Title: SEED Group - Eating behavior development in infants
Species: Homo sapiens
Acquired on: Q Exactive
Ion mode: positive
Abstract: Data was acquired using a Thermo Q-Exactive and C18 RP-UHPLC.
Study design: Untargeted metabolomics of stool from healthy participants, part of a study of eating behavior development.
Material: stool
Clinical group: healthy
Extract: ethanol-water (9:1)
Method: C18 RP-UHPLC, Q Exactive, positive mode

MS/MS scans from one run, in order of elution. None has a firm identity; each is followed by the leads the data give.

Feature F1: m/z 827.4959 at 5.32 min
67.055 26 C5H7+
79.054 63 C6H7+
81.034 100 C5H5O+
81.070 50 C6H9+
83.049 51 C5H7O+
91.054 43 C7H7+
93.070 36 C7H9+
95.049 42 C6H7O+
95.085 38 C7H11+
97.065 26 C6H9O+
105.070 43 C8H9+
117.070 29 C9H9+
131.086 40 C10H11+
827.498 42 C38H76NaO17+ (precursor)
Result: [M+Na]+ of C38H76O17; best candidate, uncertain: CCCCCCCC(=O)OCCOCCOCCOCCOCCOCCOCCOCCOCCOCCOCCOCCOCCOCCOCCO. Likely class: Fatty Acyls. Another ion of the same compound would help confirm this.

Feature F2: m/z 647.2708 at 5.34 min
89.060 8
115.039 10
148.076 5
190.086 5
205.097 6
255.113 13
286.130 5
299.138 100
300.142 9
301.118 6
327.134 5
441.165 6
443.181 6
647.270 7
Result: By mass alone: 115.039 C5H7O3+, 89.060 C4H9O2+. No formula scored well. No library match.

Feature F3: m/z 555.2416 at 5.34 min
67.055 20 C5H7+
79.054 17 C6H7+
85.028 100 C4H5O2+
91.054 21 C7H7+
93.070 19 C7H9+
105.070 19 C8H9+
117.070 40 C9H9+
119.085 25 C9H11+
130.086 21
131.085 52 C10H11+
145.101 41 C11H13+
173.132 99 C13H17+
495.219 30 C23H36NaO10+ loss of C2H4O2
555.240 41 C25H40NaO12+ (precursor)
Result: C25H40NaO12+; most likely C25H40O12 as [M+Na]+. No structure assigned. Another ion of the same compound would help confirm this.

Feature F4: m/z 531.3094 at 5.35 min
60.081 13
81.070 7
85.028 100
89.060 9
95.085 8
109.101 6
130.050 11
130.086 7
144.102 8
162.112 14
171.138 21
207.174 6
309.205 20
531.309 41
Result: Formula candidates: C26H47N2O7S+ (100% of fragment height). Under C26H47N2O7S+: fragment formulas: 309.205 C18H29O4+, 207.174 C14H23O+, 171.138 C10H19O2+, 162.112 C7H16NO3+, 144.102 C7H14NO2+, 130.086 C6H12NO2+, 130.050 C5H8NO3+, 109.101 C8H13+, 95.085 C7H11+, 85.028 C4H5O2+, 81.070 C6H9+, 60.081 C3H10N+. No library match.

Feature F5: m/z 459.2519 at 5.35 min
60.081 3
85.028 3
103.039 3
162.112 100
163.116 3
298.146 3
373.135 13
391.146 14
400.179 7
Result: By mass alone: 162.112 C7H16NO3+. Formula candidates: C22H39N2O6S+ (69% of fragment height). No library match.

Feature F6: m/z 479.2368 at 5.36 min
57.070 19 C4H9+
81.070 20 C6H9+
89.060 28 C4H9O2+
95.085 28 C7H11+
161.133 29 C12H17+
171.138 59 C10H19O2+
176.992 54 C3H7NaO5P+
195.003 100 C3H9NaO6P+
285.242 68 C17H33O3+ loss of C3H8NaO6P
387.150 23
391.146 15
405.161 65
409.156 16
479.237 68 C20H41NaO9P+ (precursor)
Result: C20H41NaO9P+; most likely C20H41O9P as [M+Na]+. No structure assigned. Likely class: Glycerophospholipids. This scan alone may not settle the call.

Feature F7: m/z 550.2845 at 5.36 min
67.055 8 C5H7+
79.054 6 C6H7+
81.070 5 C6H9+
91.054 7 C7H7+
93.070 6 C7H9+
95.085 6 C7H11+
105.070 6 C8H9+
117.070 20 C9H9+
119.085 7 C9H11+
131.085 29 C10H11+
145.101 23 C11H13+
173.132 100 C13H17+
174.136 7
233.154 9 C15H21O2+
Result: C25H44NO12+; most likely C25H40O12 as [M+NH4]+. No structure assigned.

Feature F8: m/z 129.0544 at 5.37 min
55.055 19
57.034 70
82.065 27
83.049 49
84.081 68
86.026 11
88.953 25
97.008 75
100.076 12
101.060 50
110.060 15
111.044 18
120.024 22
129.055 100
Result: Neutral losses: H2O to 111.044, CO to 101.060, CH2O2 to 83.049, C2H2O3 to 55.055. By mass alone: 111.044 C6H7O2+, 101.060 C5H9O2+, 83.049 C5H7O+, 57.034 C3H5O+, 55.055 C4H7+. No formula scored well. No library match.

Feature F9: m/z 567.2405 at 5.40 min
87.044 27 C4H7O2+
89.060 69 C4H9O2+
93.070 23 C7H9+
133.086 33
143.085 21 C11H11+
145.101 26 C11H13+
171.138 81 C10H19O2+
185.132 30 C14H17+
245.153 32 C16H21O2+
267.136 31 C16H20NaO2+
327.156 29 C18H24NaO4+
387.178 20 C20H28NaO6+ loss of C6H12O6
507.216 32
567.238 100 C26H40NaO12+ (precursor)
Result: Best ion formula, uncertain: C26H40NaO12+.

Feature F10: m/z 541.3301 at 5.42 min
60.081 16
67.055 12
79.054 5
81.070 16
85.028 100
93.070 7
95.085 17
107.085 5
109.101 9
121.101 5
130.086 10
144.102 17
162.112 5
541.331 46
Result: By mass alone: 162.112 C7H16NO3+, 144.102 C7H14NO2+, 130.086 C6H12NO2+, 121.101 C9H13+, 109.101 C8H13+, 107.085 C8H11+, 95.085 C7H11+, 93.070 C7H9+, 85.028 C4H5O2+, 81.070 C6H9+, 67.055 C5H7+, 60.081 C3H10N+. Commonly read as 85.028 (the acylcarnitine marker), though other structures fit. Formula candidates: C28H49N2O6S+ (100% of fragment height). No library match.

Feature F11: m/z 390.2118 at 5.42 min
93.070 31 C7H9+
105.070 29 C8H9+
107.086 96 C8H11+
121.101 37 C9H13+
133.101 37
135.117 22 C10H15+
145.101 29 C11H13+
147.117 100 C11H15+
149.023 23 C8H5O3+
149.096 97 C10H13O+
175.112 24 C12H15O+
325.252 78
326.256 41
371.258 38
Result: C18H32NO8+; most likely C18H28O8 as [M+NH4]+. No structure assigned. This scan alone may not settle the call.

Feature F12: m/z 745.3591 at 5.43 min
81.034 5 C5H5O+
89.060 6 C4H9O2+
232.979 5
250.990 7
357.147 51 C24H21O3+
358.151 3
369.138 3
387.151 23 C14H27O12+
405.162 100
406.166 7
423.173 15 C14H31O14+
447.188 4 C20H31O11+
583.349 5 C31H51O10+ loss of C5H6O6
601.360 14 C31H53O11+ loss of C5H4O5
Result: Best ion formula, uncertain: C36H57O16+. This scan alone may not settle the call.

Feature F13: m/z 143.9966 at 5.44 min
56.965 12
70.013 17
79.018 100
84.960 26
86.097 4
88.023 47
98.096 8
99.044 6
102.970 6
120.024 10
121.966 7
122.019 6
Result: By mass alone: 79.018 C5H3O+. No formula scored well. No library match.

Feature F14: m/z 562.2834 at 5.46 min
81.070 13 C6H9+
89.060 17 C4H9O2+
93.070 13 C7H9+
105.070 13 C8H9+
119.086 18 C9H11+
130.086 14
131.086 21 C10H11+
143.086 19 C11H11+
145.101 42 C11H13+
157.102 18 C12H13+
185.133 42 C14H17+
199.148 16 C15H19+
227.143 16 C16H19O+
245.154 100 C16H21O2+
Result: C26H44NO12+; most likely C26H40O12 as [M+NH4]+. No structure assigned. This scan alone may not settle the call.

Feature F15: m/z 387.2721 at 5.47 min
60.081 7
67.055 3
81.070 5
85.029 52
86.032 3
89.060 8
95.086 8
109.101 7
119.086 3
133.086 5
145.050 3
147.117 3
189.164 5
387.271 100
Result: By mass alone: 147.117 C11H15+, 119.086 C9H11+, 109.101 C8H13+, 95.086 C7H11+, 89.060 C4H9O2+, 85.029 C4H5O2+, 81.070 C6H9+, 67.055 C5H7+, 60.081 C3H10N+. Commonly read as 89.060 (polyethylene glycol unit), 85.029 (the acylcarnitine marker), though other structures fit. No formula scored well. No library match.

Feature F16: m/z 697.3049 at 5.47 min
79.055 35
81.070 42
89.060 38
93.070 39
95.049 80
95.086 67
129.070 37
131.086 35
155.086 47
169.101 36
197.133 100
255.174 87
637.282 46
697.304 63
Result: Neutral losses: C2H4O2 to 637.282. By mass alone: 169.101 C13H13+, 155.086 C12H11+, 131.086 C10H11+, 129.070 C10H9+, 95.086 C7H11+, 95.049 C6H7O+, 93.070 C7H9+, 89.060 C4H9O2+, 81.070 C6H9+, 79.055 C6H7+. Commonly read as 89.060 (polyethylene glycol unit), though other structures fit. Formula candidates: C27H54O18P+ (100% of fragment height). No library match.

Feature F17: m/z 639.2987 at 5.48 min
81.070 38 C6H9+
89.060 72 C4H9O2+
93.070 32 C7H9+
105.070 30 C8H9+
119.086 32 C9H11+
131.086 34 C10H11+
133.086 35
133.101 32
145.101 30 C11H13+
162.113 30
171.117 28 C13H15+
313.273 100 C19H37O3+
579.277 53 C28H44NaO11+ loss of C2H4O2
639.296 74 C30H48NaO13+ (precursor)
Result: Best ion formula, uncertain: C30H48NaO13+. Another ion of the same compound would help confirm this.

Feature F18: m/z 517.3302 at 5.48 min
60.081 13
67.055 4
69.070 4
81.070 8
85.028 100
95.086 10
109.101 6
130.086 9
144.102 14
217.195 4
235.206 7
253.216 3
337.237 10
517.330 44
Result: Formula candidates: C26H49N2O6S+ (100% of fragment height). Under C26H49N2O6S+: main product ions: 337.237 C20H33O4+, 235.206 C16H27O+, 144.102 C7H14NO2+, 130.086 C6H12NO2+, 109.101 C8H13+, 95.086 C7H11+, 85.028 C4H5O2+, 81.070 C6H9+, 60.081 C3H10N+. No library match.

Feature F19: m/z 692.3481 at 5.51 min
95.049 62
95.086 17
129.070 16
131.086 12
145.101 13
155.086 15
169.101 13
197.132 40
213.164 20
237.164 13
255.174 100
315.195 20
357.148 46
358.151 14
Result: Formula candidates: C32H54NO15+ (100% of fragment height). If right, neutral C32H50O15, [M+NH4]+. Under C32H54NO15+: peaks explained: 357.148 C24H21O3+, 315.195 C20H27O3+, 255.174 C18H23O+, 237.164 C18H21+, 213.164 C16H21+, 197.132 C15H17+, 169.101 C13H13+, 155.086 C12H11+, 145.101 C11H13+, 131.086 C10H11+, 129.070 C10H9+, 95.086 C7H11+, 95.049 C6H7O+. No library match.

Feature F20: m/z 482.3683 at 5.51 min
57.034 100 C3H5O+
59.050 29 C3H7O+
69.070 4
81.070 10 C6H9+
95.086 4
97.065 4
99.080 22 C6H11O+
101.096 6 C6H13O+
115.075 19 C6H11O2+
117.091 9 C6H13O2+
157.122 54 C9H17O2+
215.164 5 C12H23O3+
307.260 9
311.258 21
Result: C24H52NO8+; most likely C24H48O8 as [M+NH4]+. No structure assigned.
Ranked candidates for C24H48O8 [M+NH4]+: C=CCOCC(C)OCC(C)OCC(C)OCC(C)OCC(C)OCC(C)OCC(C)O (in silico) (10%) | 1,5,9,13,17,21,25,29-octaoxacyclodotriacontane, C1COCCCOCCCOCCCOCCCOCCCOCCCOCCCOC1 (8%) | not listed (82%)

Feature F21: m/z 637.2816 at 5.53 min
67.055 15 C5H7+
91.054 12 C7H7+
93.070 13 C7H9+
95.086 19 C7H11+
105.070 15 C8H9+
117.070 12 C9H9+
129.070 21 C10H9+
143.086 26 C11H11+
145.101 12 C11H13+
157.101 22 C12H13+
171.117 12 C13H15+
199.148 100 C15H19+
200.152 30
259.169 32 C17H23O2+
Result: Best ion formula, uncertain: C30H46NaO13+.

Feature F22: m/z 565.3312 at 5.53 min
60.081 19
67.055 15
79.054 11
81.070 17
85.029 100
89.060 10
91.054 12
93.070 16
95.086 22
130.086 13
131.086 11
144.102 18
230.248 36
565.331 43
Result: By mass alone: 144.102 C7H14NO2+, 131.086 C10H11+, 130.086 C6H12NO2+, 95.086 C7H11+, 93.070 C7H9+, 91.054 C7H7+, 89.060 C4H9O2+, 85.029 C4H5O2+, 81.070 C6H9+, 79.054 C6H7+, 67.055 C5H7+, 60.081 C3H10N+. Commonly read as 85.029 (the acylcarnitine marker), though other structures fit. Formula candidates: C26H49N2O11+ (100% of fragment height). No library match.

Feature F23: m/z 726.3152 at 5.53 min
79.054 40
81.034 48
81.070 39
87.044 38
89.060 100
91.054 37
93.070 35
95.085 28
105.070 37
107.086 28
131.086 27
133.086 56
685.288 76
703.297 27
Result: By mass alone: 131.086 C10H11+, 107.086 C8H11+, 105.070 C8H9+, 95.085 C7H11+, 93.070 C7H9+, 91.054 C7H7+, 89.060 C4H9O2+, 87.044 C4H7O2+, 81.070 C6H9+, 81.034 C5H5O+, 79.054 C6H7+. Commonly read as 91.054 (benzyl or tropylium), 89.060 (polyethylene glycol unit), though other structures fit. Formula candidates: C31H52NO18+ (96% of fragment height). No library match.

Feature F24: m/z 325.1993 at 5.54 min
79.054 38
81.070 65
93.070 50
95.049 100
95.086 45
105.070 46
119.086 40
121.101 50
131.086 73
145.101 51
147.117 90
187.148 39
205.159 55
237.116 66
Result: By mass alone: 147.117 C11H15+, 145.101 C11H13+, 131.086 C10H11+, 121.101 C9H13+, 119.086 C9H11+, 105.070 C8H9+, 95.086 C7H11+, 95.049 C6H7O+, 93.070 C7H9+, 81.070 C6H9+, 79.054 C6H7+. No formula scored well. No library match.

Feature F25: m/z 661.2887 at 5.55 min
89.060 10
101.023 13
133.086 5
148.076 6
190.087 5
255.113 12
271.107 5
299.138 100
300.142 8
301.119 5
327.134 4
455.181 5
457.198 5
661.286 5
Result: By mass alone: 101.023 C4H5O3+, 89.060 C4H9O2+. No formula scored well. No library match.

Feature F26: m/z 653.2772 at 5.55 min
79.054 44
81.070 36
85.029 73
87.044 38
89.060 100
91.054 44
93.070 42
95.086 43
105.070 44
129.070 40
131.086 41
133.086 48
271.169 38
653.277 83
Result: By mass alone: 131.086 C10H11+, 129.070 C10H9+, 105.070 C8H9+, 95.086 C7H11+, 93.070 C7H9+, 91.054 C7H7+, 89.060 C4H9O2+, 87.044 C4H7O2+, 85.029 C4H5O2+, 81.070 C6H9+, 79.054 C6H7+. Commonly read as 91.054 (benzyl or tropylium), 89.060 (polyethylene glycol unit), though other structures fit. Formula candidates: C27H45N2O16+ (100% of fragment height). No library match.

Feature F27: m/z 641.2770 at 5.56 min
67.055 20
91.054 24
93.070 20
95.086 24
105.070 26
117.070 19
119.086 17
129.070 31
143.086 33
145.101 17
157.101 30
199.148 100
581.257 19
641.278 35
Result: Neutral losses: C2H4O2 to 581.257. By mass alone: 157.101 C12H13+, 145.101 C11H13+, 143.086 C11H11+, 129.070 C10H9+, 119.086 C9H11+, 117.070 C9H9+, 105.070 C8H9+, 95.086 C7H11+, 93.070 C7H9+, 91.054 C7H7+, 67.055 C5H7+. Commonly read as 91.054 (benzyl or tropylium), though other structures fit. Formula candidates: C26H45N2O16+ (100% of fragment height); C31H45O14+ (96% of fragment height); C29H46NaO14+ (100% of fragment height). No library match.

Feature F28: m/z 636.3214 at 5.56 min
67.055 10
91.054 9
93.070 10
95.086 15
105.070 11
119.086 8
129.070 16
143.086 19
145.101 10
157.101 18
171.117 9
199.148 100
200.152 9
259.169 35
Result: Formula candidates: C29H50NO14+ (96% of fragment height). If right, neutral C29H46O14, [M+NH4]+. Under C29H50NO14+: main product ions: 259.169 C17H23O2+, 199.148 C15H19+, 171.117 C13H15+, 157.101 C12H13+, 145.101 C11H13+, 143.086 C11H11+, 129.070 C10H9+, 119.086 C9H11+, 105.070 C8H9+, 95.086 C7H11+, 93.070 C7H9+, 91.054 C7H7+, 67.055 C5H7+. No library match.

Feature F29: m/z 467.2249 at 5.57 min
95.049 18 C6H7O+
105.070 11 C8H9+
131.086 14 C10H11+
145.101 12 C11H13+
147.117 31 C11H15+
163.148 9 C12H19+
187.148 14 C14H19+
205.159 29 C14H21O+
227.141 11 C14H20NaO+
287.162 21 C16H24NaO3+ loss of C6H12O6
347.183 43 C18H28NaO5+ loss of C4H8O4
407.204 67 C20H32NaO7+ loss of C2H4O2
420.172 8
467.225 100 C22H36NaO9+ (precursor)
Result: C22H36NaO9+; most likely C22H36O9 as [M+Na]+. No structure assigned.
